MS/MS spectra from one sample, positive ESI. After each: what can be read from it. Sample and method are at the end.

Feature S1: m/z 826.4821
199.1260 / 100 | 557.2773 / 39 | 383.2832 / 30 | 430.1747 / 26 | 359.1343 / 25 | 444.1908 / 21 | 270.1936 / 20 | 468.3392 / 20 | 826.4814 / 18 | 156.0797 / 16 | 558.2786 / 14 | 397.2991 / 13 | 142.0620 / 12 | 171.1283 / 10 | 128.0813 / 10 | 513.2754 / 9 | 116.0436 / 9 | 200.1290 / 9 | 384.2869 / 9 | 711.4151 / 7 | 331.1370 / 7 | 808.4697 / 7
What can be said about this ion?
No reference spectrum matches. Formula: undetermined. Fragments with one fitting formula: 128.0813 C5H10N3O+. It comes off at 2.9 min.

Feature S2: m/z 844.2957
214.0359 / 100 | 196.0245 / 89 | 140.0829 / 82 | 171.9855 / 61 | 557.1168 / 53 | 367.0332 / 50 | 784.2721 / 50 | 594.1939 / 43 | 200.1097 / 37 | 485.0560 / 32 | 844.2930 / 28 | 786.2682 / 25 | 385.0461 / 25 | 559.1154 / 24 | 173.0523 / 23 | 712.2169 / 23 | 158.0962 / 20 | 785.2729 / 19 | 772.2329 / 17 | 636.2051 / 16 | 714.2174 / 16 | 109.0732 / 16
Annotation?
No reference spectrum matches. Formula: undetermined. Precursor loses C2H4O2 to 784.2721. Fragments with one fitting formula: 158.0962 C11H12N+. It comes off at 2.5 min.

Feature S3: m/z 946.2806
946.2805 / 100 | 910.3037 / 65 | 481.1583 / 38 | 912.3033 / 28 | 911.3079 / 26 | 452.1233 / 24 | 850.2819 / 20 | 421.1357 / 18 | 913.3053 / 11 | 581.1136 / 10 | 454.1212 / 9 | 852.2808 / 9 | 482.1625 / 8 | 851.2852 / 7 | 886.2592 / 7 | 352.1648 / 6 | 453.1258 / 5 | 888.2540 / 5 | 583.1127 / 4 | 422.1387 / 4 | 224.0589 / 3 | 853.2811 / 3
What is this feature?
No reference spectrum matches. Formula: undetermined. Precursor loses HCl to 910.3037, C2H4O2 to 886.2592. It comes off at 3.0 min.

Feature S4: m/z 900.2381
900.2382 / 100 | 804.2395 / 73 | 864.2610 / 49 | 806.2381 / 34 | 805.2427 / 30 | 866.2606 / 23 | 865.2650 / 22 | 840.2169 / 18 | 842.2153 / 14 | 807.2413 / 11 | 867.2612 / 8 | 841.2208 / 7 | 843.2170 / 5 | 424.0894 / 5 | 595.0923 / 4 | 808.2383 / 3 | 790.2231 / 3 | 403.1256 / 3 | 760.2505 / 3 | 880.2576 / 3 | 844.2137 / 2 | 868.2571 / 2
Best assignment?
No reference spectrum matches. Formula: undetermined. Precursor loses HCl to 864.2610, C2H4O2 to 840.2169. It comes off at 2.7 min.

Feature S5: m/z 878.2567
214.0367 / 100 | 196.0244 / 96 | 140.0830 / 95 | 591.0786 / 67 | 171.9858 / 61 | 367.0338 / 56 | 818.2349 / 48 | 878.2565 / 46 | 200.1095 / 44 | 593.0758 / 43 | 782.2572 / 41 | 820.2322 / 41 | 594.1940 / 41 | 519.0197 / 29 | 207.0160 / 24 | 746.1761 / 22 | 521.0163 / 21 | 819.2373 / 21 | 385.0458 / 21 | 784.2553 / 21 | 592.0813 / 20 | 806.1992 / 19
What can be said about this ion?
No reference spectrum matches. Formula: undetermined. Precursor loses C2H4O2 to 818.2349. It comes off at 2.7 min.

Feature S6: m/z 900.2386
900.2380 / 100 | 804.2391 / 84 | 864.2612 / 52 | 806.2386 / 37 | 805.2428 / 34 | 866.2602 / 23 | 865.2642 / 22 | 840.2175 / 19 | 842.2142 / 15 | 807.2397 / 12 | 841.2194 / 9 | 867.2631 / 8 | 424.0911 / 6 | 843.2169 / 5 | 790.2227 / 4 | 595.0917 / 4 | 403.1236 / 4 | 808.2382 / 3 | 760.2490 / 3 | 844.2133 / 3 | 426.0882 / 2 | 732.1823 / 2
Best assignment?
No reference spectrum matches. Formula: undetermined. Precursor loses HCl to 864.2612, C2H4O2 to 840.2175. It comes off at 2.7 min.

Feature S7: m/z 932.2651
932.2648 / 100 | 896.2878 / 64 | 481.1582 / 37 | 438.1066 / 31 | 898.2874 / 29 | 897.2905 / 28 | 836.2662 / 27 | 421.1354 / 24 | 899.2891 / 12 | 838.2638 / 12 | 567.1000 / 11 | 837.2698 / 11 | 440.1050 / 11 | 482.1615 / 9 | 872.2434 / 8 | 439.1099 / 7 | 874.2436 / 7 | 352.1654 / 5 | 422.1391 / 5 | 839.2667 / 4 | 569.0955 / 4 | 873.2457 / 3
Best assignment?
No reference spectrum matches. Formula: undetermined. Precursor loses HCl to 896.2878, C2H4O2 to 872.2434. It comes off at 2.5 min.

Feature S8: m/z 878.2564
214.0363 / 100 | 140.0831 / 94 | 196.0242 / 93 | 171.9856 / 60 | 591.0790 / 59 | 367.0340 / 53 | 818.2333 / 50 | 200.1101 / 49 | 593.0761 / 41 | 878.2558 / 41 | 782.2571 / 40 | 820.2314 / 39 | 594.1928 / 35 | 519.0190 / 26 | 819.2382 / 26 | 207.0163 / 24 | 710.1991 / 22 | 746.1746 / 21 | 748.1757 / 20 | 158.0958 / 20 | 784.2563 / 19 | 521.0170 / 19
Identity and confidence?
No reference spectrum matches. Formula: undetermined. Precursor loses C2H4O2 to 818.2333. Fragments with one fitting formula: 158.0958 C11H12N+. It comes off at 2.7 min.

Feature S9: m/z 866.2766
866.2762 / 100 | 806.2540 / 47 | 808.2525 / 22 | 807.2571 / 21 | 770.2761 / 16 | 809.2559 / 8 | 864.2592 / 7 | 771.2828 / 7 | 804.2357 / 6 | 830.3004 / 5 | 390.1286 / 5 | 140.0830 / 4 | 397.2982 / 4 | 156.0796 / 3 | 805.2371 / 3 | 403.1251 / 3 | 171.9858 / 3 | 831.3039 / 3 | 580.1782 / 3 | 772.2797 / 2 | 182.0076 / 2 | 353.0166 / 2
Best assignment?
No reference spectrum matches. Formula: undetermined. Precursor loses HCl to 830.3004, C2H4O2 to 806.2540. It comes off at 2.5 min.

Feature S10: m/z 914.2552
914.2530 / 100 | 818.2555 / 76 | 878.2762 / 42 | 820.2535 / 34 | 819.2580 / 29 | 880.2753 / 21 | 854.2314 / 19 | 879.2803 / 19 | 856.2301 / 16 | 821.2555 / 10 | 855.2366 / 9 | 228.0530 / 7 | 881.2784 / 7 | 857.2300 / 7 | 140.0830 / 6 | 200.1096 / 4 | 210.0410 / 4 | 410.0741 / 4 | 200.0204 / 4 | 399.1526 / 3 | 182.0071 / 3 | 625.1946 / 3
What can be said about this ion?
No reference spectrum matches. Formula: undetermined. Precursor loses HCl to 878.2762, C2H4O2 to 854.2314. It comes off at 3.0 min.

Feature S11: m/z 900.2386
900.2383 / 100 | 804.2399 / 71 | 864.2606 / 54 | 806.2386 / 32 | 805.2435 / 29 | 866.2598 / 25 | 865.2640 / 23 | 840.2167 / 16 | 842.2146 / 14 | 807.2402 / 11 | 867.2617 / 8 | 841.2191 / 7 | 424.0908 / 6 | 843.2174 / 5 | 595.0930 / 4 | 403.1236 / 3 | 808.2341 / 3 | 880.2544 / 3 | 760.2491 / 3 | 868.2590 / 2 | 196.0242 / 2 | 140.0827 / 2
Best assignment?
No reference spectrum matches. Formula: undetermined. Precursor loses HCl to 864.2606, C2H4O2 to 840.2167. It comes off at 2.7 min.

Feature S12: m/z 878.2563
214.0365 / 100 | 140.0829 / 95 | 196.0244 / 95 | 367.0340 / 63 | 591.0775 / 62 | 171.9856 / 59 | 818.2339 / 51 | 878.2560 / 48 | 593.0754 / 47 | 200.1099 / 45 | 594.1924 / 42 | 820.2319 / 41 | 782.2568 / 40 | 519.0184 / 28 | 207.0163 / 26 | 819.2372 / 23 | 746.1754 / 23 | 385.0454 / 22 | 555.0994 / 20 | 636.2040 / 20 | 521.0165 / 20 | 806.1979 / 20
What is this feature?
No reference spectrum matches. Formula: undetermined. Precursor loses C2H4O2 to 818.2339. It comes off at 2.7 min.

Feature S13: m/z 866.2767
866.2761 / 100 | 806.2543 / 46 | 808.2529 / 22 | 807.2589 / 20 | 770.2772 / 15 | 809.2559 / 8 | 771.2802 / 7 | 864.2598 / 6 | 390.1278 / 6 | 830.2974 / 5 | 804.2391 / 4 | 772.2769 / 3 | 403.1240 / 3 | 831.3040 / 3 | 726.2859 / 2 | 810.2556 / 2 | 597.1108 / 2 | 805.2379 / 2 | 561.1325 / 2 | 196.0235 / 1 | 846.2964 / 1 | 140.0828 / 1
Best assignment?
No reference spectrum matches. Formula: undetermined. Precursor loses HCl to 830.2974, C2H4O2 to 806.2543. It comes off at 2.5 min.

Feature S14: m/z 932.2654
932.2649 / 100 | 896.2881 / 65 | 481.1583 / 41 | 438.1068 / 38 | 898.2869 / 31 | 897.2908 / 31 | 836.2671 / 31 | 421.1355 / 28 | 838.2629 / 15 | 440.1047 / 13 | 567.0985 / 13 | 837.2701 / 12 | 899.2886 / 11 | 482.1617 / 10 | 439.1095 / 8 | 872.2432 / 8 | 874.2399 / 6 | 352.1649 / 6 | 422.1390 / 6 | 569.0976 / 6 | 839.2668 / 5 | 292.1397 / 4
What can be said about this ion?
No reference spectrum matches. Formula: undetermined. Precursor loses HCl to 896.2881, C2H4O2 to 872.2432. It comes off at 2.5 min.

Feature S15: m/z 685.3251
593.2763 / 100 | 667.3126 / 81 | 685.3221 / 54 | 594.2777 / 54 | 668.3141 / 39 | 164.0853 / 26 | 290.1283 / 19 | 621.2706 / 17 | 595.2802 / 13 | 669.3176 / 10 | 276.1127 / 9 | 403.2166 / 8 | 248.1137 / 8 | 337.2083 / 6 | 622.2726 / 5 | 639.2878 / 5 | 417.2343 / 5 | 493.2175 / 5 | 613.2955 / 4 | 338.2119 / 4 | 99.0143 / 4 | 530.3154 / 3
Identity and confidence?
Best ion formula, uncertain: C38H45N4O8+. Confidence 0.51. It comes off at 2.8 min.
Assigned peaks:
248.1137 C10H18NO6+
276.1127 C17H14N3O+
290.1283 C18H16N3O+
337.2083 C13H29N4O6+
403.2166 C29H27N2+
417.2343 C18H33N4O7+
493.2175 C36H29O2+
593.2763 C35H37N4O5+ (loss of C3H8O3)
621.2706 C36H37N4O6+ (loss of C2H8O2)
667.3126 C38H43N4O7+ (loss of H2O)
685.3221 C38H45N4O8+ (precursor)

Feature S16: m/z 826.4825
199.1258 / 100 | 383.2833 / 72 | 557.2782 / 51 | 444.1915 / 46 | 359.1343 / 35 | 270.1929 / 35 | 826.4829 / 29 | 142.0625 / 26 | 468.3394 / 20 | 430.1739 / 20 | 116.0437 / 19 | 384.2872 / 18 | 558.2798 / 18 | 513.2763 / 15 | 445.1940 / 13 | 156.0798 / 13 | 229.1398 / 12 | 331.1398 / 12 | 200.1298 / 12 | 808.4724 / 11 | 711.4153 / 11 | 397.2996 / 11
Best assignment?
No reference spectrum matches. Formula: undetermined. Precursor loses H2O to 808.4724. It comes off at 2.9 min.

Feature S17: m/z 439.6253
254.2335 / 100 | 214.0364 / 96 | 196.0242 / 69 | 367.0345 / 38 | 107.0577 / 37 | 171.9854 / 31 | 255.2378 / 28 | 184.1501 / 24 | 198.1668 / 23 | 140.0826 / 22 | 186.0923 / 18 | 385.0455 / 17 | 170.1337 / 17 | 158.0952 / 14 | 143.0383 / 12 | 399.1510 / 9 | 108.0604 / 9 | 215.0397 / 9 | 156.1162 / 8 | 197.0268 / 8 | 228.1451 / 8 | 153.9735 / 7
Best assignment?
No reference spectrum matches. Formula: undetermined. It comes off at 2.8 min.

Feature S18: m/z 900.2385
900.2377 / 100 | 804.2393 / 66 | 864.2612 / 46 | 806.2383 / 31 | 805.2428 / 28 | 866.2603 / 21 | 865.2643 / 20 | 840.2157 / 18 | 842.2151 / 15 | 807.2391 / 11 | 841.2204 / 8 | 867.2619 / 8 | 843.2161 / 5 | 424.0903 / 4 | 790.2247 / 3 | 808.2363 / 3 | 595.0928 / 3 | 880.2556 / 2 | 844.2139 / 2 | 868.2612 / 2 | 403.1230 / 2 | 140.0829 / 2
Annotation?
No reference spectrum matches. Formula: undetermined. Precursor loses HCl to 864.2612, C2H4O2 to 840.2157. It comes off at 2.6 min.

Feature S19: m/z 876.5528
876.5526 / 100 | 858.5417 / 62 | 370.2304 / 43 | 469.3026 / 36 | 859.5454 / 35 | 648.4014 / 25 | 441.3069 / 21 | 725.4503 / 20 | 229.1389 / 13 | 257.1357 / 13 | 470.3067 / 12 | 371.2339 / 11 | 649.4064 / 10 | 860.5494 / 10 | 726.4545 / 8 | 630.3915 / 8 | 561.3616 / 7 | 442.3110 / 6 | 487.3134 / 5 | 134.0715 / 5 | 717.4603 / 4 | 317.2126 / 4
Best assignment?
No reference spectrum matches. Formula: undetermined. Precursor loses H2O to 858.5417. Fragments with one fitting formula: 134.0715 C7H8N3+. It comes off at 3.0 min.

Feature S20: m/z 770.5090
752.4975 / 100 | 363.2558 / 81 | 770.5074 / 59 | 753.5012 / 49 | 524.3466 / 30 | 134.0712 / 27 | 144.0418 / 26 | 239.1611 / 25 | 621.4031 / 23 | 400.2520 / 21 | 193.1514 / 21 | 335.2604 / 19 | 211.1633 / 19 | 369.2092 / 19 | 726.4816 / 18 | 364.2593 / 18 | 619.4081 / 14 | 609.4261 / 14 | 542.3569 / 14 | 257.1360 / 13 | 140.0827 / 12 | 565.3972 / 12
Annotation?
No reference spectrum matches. Formula: undetermined. Precursor loses H2O to 752.4975. Fragments with one fitting formula: 134.0712 C7H8N3+. It comes off at 2.9 min.

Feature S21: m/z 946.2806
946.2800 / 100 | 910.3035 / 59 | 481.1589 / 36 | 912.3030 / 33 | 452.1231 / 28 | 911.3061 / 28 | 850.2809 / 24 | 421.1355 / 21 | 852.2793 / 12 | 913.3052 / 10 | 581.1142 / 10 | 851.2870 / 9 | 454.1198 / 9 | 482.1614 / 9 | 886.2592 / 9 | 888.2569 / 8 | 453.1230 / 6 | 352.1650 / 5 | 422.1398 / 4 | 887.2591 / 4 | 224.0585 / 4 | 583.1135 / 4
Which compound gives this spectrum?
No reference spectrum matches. Formula: undetermined. Precursor loses HCl to 910.3035, C2H4O2 to 886.2592. It comes off at 2.8 min.

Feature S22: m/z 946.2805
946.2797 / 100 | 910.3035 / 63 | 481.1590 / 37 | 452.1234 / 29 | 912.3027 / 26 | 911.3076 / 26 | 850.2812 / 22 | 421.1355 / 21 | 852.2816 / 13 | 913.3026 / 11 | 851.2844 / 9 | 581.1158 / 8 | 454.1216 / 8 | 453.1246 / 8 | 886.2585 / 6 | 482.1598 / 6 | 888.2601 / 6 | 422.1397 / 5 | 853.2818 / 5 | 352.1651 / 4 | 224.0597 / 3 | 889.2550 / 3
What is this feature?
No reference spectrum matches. Formula: undetermined. Precursor loses HCl to 910.3035, C2H4O2 to 886.2585. It comes off at 2.9 min.

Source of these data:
Source: Lyngbya sp.
Mass spectrometer: impact HD
Run details: material: cyanobacterial biomass; extract: dichloromethane-methanol (2:1); setting: Puerto Rico
Project: Moorena bouillonii extracts
Accession: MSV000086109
